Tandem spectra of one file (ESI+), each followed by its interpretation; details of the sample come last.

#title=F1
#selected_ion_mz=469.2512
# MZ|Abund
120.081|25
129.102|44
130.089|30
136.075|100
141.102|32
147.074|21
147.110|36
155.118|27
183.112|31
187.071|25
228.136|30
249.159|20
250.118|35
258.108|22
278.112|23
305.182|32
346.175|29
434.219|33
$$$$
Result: Formula: undetermined. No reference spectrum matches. Retention time: 182 s.

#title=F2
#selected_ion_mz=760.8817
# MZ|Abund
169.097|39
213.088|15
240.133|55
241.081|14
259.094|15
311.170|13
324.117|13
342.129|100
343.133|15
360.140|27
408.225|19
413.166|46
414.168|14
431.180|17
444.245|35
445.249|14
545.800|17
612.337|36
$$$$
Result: Formula: undetermined. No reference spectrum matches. Retention time: 186 s.

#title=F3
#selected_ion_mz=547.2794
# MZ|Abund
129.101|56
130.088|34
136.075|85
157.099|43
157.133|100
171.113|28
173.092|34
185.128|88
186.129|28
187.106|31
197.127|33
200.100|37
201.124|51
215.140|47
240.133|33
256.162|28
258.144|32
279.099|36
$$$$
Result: Low-mass fragments fit 130.088 C6H12NO2+. Formula: undetermined. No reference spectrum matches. Retention time: 191 s.

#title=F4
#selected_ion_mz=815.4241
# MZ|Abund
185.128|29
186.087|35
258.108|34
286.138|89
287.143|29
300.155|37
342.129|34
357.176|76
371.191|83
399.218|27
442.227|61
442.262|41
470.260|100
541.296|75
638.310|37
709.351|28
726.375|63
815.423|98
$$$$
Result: Best ion formula, uncertain: C34H59N10O13+. Estimated probability 0.69. Retention time: 191 s.

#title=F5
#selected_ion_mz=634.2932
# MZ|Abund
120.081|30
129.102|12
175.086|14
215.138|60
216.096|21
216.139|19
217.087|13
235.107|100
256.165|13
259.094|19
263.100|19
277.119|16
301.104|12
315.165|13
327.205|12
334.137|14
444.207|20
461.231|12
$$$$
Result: Formula: undetermined. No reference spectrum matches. Retention time: 192 s.

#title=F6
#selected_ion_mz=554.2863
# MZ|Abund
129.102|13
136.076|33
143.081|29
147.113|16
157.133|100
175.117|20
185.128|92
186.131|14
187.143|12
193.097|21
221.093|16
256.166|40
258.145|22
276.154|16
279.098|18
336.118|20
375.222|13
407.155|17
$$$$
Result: Formula: undetermined. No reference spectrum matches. Retention time: 193 s.

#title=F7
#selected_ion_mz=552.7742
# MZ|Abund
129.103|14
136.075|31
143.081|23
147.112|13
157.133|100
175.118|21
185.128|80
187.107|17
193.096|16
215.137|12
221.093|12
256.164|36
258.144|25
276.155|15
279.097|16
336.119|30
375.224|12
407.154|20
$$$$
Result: Low-mass fragments fit 147.112 C6H15N2O2+. Formula: undetermined. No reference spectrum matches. Retention time: 193 s.

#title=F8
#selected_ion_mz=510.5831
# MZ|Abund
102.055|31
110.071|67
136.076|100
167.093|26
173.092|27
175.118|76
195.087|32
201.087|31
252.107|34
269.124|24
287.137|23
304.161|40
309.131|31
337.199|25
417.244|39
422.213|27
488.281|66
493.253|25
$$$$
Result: Low-mass fragments fit 102.055 C4H8NO2+. Formula: undetermined. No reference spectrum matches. Retention time: 196 s.

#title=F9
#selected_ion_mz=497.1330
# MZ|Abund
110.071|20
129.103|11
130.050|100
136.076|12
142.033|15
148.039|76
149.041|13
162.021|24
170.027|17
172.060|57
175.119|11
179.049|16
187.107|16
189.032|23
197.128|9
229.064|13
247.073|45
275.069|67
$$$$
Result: Ion C20H25N4O9S+, likely [M+H]+ of C20H24N4O9S; structure open. Class: Carboxylic acids and derivatives. Estimated probability 0.77. Retention time: 203 s.
Candidates for C20H24N4O9S [M+H]+, with the chance of each: CC(=O)NC(CCC(=O)NC(CSC(=O)c1ccccc1NC=O)C(=O)NCC(=O)O)C(=O)O (in silico), p=0.10; not listed, p=0.90

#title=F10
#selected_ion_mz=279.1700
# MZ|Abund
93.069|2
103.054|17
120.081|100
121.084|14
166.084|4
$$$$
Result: [M+H]+ of C15H22N2O3; a weak lead is 2-[[(2S)-2-amino-3-phenylpropanoyl]amino]hexanoic acid, CCCCC(NC(=O)C(N)Cc1ccccc1)C(=O)O or something close to it. Class: Carboxylic acids and derivatives. Estimated probability 0.52. Retention time: 206 s.

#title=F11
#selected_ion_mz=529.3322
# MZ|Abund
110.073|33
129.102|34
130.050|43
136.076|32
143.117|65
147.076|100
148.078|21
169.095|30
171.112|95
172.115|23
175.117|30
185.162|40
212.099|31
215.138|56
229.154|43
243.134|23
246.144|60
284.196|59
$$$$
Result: Low-mass fragments fit 130.050 C5H8NO3+. Formula: undetermined. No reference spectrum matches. Retention time: 208 s.

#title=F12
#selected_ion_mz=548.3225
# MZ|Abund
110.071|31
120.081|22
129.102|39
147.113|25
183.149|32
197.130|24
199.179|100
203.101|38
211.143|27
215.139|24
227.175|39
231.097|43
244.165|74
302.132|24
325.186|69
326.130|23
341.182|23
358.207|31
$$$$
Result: Best ion formula, uncertain: C27H50NO8S+. The call may need more than this one scan. Much of the strong signal is not assigned to this ion. Retention time: 220 s.

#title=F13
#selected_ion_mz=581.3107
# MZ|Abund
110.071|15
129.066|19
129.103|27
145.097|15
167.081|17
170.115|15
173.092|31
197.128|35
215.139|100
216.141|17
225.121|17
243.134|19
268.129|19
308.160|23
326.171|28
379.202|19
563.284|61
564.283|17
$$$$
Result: Losses from the precursor: NH3 to 564.283. Formula: undetermined. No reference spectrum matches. Retention time: 222 s.

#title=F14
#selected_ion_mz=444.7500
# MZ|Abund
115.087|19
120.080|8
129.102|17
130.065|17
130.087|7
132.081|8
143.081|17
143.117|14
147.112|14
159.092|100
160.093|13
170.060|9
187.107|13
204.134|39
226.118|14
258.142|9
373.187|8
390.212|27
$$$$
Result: Low-mass fragments fit 132.081 C9H10N+, 130.087 C6H12NO2+, 115.087 C5H11N2O+. Formula: undetermined. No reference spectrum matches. Retention time: 226 s.

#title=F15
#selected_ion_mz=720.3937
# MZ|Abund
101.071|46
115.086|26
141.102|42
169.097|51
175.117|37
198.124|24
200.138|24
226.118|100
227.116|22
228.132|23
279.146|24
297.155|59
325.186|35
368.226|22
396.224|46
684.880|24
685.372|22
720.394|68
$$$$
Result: Low-mass fragments fit 115.086 C5H11N2O+, 101.071 C4H9N2O+. Formula: undetermined. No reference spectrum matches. Retention time: 230 s.

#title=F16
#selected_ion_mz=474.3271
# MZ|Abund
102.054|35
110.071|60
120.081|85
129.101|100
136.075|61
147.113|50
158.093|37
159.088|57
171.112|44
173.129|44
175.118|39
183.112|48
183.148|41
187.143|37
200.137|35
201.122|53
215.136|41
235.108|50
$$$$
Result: Low-mass fragments fit 102.054 C4H8NO2+. Formula: undetermined. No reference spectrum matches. Retention time: 230 s.

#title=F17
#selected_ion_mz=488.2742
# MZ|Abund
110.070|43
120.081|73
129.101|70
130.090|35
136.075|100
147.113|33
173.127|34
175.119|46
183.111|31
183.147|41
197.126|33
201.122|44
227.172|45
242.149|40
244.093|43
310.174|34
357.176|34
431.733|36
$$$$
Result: Formula: undetermined. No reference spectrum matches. Retention time: 231 s.

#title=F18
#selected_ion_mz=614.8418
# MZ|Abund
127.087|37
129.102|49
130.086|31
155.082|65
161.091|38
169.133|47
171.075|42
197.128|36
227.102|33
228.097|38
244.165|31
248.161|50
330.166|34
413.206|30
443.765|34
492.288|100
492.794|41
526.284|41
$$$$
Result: Low-mass fragments fit 161.091 C6H13N2O3+. Formula: undetermined. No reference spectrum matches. Retention time: 236 s.

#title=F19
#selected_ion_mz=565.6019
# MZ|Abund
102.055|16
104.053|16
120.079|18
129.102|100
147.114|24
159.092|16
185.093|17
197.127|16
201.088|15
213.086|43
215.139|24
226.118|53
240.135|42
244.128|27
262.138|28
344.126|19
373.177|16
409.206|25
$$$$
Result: Low-mass fragments fit 102.055 C4H8NO2+. Formula: undetermined. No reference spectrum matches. Retention time: 236 s.

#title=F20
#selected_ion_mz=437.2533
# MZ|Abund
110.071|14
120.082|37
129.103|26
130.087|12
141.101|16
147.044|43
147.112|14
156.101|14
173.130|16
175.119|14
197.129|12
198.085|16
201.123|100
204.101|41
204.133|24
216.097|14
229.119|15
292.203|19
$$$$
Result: Low-mass fragments fit 147.112 C6H15N2O2+. Formula: undetermined. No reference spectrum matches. Retention time: 237 s.

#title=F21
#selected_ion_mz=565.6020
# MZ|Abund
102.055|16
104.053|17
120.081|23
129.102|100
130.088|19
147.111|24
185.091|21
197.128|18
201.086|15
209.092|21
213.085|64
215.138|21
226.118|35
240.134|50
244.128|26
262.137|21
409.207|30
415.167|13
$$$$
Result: Low-mass fragments fit 147.111 C6H15N2O2+, 130.088 C6H12NO2+, 102.055 C4H8NO2+. Formula: undetermined. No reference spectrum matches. Retention time: 238 s.

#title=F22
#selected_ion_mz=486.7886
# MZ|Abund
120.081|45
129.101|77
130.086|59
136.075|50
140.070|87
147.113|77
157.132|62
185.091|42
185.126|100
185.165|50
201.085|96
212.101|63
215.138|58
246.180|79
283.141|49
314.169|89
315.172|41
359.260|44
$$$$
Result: Formula: undetermined. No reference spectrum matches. Retention time: 243 s.

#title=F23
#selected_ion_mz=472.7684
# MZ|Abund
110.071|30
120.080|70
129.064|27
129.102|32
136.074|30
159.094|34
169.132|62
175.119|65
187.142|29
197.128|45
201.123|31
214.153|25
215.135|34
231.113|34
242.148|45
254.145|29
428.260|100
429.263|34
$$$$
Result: Formula: undetermined. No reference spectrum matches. Retention time: 243 s.

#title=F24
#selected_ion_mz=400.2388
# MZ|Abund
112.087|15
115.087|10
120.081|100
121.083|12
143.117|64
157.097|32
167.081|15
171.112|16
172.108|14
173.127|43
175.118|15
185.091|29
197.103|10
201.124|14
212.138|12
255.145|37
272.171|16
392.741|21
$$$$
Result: Low-mass fragments fit 115.087 C5H11N2O+. Formula: undetermined. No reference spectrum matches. Retention time: 243 s.

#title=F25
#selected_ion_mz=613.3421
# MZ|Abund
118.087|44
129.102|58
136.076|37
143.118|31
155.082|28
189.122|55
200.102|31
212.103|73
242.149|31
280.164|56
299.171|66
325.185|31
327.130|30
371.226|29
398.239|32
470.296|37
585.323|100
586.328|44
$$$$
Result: Low-mass fragments fit 118.087 C5H12NO2+. Formula: undetermined. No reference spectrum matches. Retention time: 246 s.

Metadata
Source: Mus musculus
Instrument: maXis
Preparation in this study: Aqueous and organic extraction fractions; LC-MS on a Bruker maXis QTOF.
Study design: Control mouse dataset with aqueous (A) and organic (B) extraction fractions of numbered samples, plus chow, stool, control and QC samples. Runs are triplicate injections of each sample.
Extract: aqueous
Project: Mouse dataset
